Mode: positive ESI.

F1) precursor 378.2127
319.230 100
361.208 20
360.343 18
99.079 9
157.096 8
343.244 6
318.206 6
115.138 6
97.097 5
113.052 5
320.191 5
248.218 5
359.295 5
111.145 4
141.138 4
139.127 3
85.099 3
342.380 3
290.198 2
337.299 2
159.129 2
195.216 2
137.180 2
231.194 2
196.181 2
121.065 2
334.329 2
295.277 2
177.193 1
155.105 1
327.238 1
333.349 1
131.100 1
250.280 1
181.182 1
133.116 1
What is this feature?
Tentative composition C17H32NO8+. A better scan would help confirm this. Observed at 8.5 min.

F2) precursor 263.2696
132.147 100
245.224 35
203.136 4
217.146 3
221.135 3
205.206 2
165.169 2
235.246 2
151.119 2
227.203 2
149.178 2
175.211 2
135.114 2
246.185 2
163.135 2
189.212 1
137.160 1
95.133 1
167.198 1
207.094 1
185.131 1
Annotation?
Tentative composition C14H35N2O2+. A better scan would help confirm this. Much of the strong signal is not assigned to this ion. Observed at 8.6 min.

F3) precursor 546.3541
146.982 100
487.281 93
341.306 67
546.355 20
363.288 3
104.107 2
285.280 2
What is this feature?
Main product ions: 487.281 C23H45NaO7P+, 146.982 C2H5NaO4P+. Probably LPC 18:0, C26H54NO7P, as [M+Na]+. (p = 0.74). Observed at 8.8 min.

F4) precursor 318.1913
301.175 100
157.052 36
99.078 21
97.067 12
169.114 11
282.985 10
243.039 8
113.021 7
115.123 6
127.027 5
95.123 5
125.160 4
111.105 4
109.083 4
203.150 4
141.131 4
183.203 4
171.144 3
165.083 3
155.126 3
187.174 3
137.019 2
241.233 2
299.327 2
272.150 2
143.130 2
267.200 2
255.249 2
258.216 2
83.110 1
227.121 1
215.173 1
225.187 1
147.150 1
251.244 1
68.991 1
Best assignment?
Composition C15H28NO6+; not identified further. A better scan would help confirm this. Much of the strong signal is not assigned to this ion. Observed at 8.9 min.

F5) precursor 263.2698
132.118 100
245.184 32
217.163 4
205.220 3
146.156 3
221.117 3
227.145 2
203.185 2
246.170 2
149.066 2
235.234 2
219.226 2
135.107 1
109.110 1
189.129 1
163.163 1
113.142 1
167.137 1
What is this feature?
Tentative composition C14H35N2O2+. A better scan would help confirm this. Much of the strong signal is not assigned to this ion. Observed at 9.1 min.

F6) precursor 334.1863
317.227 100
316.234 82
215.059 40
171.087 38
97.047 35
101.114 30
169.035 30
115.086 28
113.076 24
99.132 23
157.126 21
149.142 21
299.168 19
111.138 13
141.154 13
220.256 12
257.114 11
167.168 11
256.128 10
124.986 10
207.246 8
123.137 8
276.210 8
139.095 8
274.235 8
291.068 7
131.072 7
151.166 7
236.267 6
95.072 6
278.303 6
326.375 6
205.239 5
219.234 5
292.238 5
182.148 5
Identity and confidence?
Low-mass fragments fit 171.087 C6H11N4O2+, 115.086 C5H11N2O+. Observed at 9.1 min.

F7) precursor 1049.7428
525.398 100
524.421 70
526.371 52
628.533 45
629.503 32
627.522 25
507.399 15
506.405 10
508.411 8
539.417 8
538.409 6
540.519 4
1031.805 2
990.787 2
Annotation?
Tentative composition C52H109N2O14P2+. The selected precursor is its M+2 isotope peak. Observed at 9.2 min.

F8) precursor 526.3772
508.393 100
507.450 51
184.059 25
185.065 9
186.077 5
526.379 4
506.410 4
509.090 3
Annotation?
Tentative composition C26H55NO7P+. The selected precursor is its M+2 isotope peak. Observed at 9.2 min.

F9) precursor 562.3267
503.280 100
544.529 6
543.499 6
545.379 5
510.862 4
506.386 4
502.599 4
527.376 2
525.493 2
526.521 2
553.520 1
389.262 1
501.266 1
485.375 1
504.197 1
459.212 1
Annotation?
A weak lead: LPC 18:0, C26H54NO7P, [M+K]+. A better scan would help confirm this. (p = 0.52). Observed at 9.2 min.

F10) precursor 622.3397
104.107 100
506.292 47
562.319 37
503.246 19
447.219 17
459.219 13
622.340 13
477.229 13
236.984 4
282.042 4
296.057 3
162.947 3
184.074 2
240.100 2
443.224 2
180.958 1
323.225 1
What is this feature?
Precursor loses C2H4O2 to 562.319. Low-mass fragments fit 104.107 C5H14NO+. Often a marker: 104.107 (choline); isomers are possible. Observed at 9.2 min.

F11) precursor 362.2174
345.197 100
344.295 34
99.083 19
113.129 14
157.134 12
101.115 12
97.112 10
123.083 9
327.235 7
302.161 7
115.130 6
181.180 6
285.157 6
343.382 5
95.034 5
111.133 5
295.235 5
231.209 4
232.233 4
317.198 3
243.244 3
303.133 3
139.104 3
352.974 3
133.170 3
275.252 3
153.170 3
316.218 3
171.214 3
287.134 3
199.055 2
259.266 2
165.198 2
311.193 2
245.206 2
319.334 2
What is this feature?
Composition C17H32NO7+; not identified further. A better scan would help confirm this. Observed at 9.3 min.

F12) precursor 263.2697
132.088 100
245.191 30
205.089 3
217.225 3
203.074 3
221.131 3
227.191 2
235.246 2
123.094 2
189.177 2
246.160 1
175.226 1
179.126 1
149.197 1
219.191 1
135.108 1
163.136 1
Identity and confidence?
Tentative composition C14H35N2O2+. A better scan would help confirm this. Much of the strong signal is not assigned to this ion. Observed at 9.4 min.

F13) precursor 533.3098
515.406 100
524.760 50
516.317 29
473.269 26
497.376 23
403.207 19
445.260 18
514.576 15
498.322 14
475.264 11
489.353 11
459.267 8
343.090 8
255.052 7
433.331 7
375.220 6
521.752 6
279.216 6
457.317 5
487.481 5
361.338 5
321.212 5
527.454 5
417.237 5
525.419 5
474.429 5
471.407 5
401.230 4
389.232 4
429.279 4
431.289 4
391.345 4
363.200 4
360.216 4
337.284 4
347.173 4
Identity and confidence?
Tentative composition C28H46NaO8+. A better scan would help confirm this. Observed at 9.5 min.

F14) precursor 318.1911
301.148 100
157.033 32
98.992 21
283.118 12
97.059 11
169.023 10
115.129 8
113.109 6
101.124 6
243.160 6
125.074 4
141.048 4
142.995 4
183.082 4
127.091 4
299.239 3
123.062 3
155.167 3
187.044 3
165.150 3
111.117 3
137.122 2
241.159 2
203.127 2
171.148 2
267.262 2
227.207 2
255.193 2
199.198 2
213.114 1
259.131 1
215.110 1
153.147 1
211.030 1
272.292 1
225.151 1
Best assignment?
Composition C15H28NO6+; not identified further. A better scan would help confirm this. Much of the strong signal is not assigned to this ion. Observed at 9.5 min.

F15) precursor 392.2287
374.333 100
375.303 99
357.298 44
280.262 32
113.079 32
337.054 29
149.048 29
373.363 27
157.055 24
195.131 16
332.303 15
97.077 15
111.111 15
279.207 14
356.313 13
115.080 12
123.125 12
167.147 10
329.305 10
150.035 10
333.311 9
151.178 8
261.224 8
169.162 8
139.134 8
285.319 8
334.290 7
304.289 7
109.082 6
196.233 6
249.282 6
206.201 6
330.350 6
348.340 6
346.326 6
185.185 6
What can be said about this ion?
Tentative composition C18H34NO8+. A better scan would help confirm this. Observed at 9.7 min.

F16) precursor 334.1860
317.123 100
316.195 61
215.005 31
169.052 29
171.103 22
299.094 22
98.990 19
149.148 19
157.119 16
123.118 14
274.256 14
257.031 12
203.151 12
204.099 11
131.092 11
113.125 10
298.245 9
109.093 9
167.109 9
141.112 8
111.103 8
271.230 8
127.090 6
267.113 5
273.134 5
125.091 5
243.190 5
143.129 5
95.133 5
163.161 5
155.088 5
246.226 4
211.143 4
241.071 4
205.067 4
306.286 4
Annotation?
Composition C15H28NO7+; not identified further. A better scan would help confirm this. Observed at 9.7 min.

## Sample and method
Instrument: LTQ Velos ETD
Run type: pooled QC
Method: LC-MS/MS lipidomics positive mode
Study: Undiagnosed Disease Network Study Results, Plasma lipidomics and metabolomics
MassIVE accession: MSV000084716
